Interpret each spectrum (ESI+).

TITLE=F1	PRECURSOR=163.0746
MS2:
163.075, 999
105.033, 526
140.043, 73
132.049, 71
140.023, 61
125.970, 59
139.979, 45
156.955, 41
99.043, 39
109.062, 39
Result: Composition C10H11O2+; not identified further. This scan alone may not settle the call. Eluted at 36 s.
Peak assignments: m/z 105.033 C7H5O+; m/z 163.075 precursor
Candidates for C10H10O2 [M+H]+, with the chance of each: Allyl benzoate, C=CCOC(=O)c1ccccc1: 43%; Benzoylacetone, CC(=O)CC(=O)c1ccccc1: 16%; something else: 41%

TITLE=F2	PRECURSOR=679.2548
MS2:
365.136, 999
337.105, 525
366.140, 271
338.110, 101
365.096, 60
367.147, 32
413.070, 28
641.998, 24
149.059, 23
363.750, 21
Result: Candidate ion formulas, none certain: C40H39O10+ (score 0.40, explains 66%). Eluted at 44 s.

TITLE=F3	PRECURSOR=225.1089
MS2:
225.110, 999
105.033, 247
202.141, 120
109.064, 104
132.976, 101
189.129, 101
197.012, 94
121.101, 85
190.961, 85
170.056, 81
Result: Small ions: 170.056 C6H8N3O3+. Eluted at 50 s.

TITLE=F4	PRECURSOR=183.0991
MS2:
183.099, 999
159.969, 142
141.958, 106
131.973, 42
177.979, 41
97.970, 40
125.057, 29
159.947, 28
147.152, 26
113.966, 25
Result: Likely inorganic or metal-containing ion. This scan alone may not settle the call. Eluted at 55 s.

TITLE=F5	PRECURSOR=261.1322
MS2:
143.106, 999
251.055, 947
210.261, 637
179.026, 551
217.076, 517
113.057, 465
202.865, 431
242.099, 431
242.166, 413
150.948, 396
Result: Ion formula probably C10H22NaO6+. Another ion of the same compound would help confirm this. Eluted at 55 s.

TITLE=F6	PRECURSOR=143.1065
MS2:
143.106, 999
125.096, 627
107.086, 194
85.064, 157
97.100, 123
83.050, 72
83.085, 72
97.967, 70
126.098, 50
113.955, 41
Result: Ion C8H15O2+, likely [M+H]+ of C8H14O2; structure open. This scan alone may not settle the call. Eluted at 56 s.
Peak assignments: m/z 83.085 C6H11+; m/z 107.086 C8H11+; m/z 125.096 C8H13O+; m/z 143.106 precursor

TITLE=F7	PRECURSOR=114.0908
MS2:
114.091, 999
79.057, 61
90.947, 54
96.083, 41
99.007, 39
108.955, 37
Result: Composition C6H12NO+; not identified further. This scan alone may not settle the call. Eluted at 62 s.

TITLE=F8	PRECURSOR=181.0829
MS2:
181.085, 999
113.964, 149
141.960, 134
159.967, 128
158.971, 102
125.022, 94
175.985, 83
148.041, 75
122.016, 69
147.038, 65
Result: Likely inorganic or metal-containing ion. This scan alone may not settle the call. Eluted at 63 s.

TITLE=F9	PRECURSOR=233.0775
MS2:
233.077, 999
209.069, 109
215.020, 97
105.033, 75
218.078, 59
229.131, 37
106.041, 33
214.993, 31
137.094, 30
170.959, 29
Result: Ion formula probably C11H14NaO4+. This scan alone may not settle the call. Eluted at 79 s.

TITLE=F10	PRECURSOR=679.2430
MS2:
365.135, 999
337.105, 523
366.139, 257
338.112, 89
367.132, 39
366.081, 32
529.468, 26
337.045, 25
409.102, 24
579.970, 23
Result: Ion C35H35N8O5S+, likely [M+H]+ of C35H34N8O5S; structure open. This scan alone may not settle the call. Eluted at 81 s.
Candidates for C35H34N8O5S [M+H]+, with the chance of each: [C-]#[N+]C(=Cc1cc2c(s1)-c1ccc(N(C)CCOC(=O)NCc3ccc(COc4nc(N)nc5nc[nH]c45)cc3)cc1C2(C)C)C(=O)OC: 22%; COC(=O)C(C#N)=Cc1cc2c(s1)-c1ccc(N(C)CCOC(=O)NCc3ccc(COc4nc(N)nc5nc[nH]c45)cc3)cc1C2(C)C: 8%; something else: 70%

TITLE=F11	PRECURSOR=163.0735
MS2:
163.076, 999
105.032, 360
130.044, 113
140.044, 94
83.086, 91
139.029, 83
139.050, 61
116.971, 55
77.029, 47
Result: Small ions: 83.086 C6H11+. Eluted at 92 s.

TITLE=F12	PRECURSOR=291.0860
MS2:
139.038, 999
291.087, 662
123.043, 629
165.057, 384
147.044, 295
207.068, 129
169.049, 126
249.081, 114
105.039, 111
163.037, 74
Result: Tentatively epicatechin, Oc1cc(O)c2c(c1)OC(c1ccc(O)c(O)c1)C(O)C2 or a related isomer (C15H14O6, [M+H]+). This scan alone may not settle the call. Eluted at 93 s.
Peak assignments: m/z 123.043 C7H7O2+; m/z 139.038 C7H7O3+; m/z 147.044 C9H7O2+; m/z 169.049 C8H9O4+; m/z 291.087 precursor
Candidates for C15H14O6 [M+H]+, with the chance of each: epicatechin, Oc1cc(O)c2c(c1)OC(c1ccc(O)c(O)c1)C(O)C2: 19%; something else: 81%

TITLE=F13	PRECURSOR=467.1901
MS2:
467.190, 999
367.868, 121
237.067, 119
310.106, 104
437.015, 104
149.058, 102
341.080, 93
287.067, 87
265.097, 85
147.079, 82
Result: Ion formula probably C21H32NaO10+. This scan alone may not settle the call. Eluted at 104 s.

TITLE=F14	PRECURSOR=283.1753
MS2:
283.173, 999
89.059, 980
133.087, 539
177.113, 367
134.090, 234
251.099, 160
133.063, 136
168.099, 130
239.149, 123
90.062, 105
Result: Tentatively Hexaethylene glycol, OCCOCCOCCOCCOCCOCCO (C12H26O7, [M+H]+). Eluted at 108 s.
Peak assignments: m/z 89.059 C4H9O2+; m/z 133.087 C6H13O3+; m/z 239.149 C10H23O6+; m/z 283.173 precursor
Candidates for C12H26O7 [M+H]+, with the chance of each: Hexaethylene glycol, OCCOCCOCCOCCOCCOCCO: 58%; something else: 42%

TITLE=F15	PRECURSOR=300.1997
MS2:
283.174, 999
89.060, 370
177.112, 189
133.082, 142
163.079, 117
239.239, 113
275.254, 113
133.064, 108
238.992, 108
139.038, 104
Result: Tentatively Hexaethylene glycol, OCCOCCOCCOCCOCCOCCO (C12H26O7, [M+NH4]+). This scan alone may not settle the call. Eluted at 108 s.
Peak assignments: m/z 89.060 C4H9O2+; m/z 133.064 C9H9O+; m/z 139.038 C7H7O3+; m/z 283.174 C12H27O7+
Candidates for C12H26O7 [M+NH4]+, with the chance of each: Hexaethylene glycol, OCCOCCOCCOCCOCCOCCO: 53%; something else: 47%

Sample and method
Organism: Homo sapiens
Instrument: maXis
Study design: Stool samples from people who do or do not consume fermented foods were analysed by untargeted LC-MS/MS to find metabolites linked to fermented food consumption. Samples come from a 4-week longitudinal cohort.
Sample metadata: material: feces
Title: Danone fermentation study
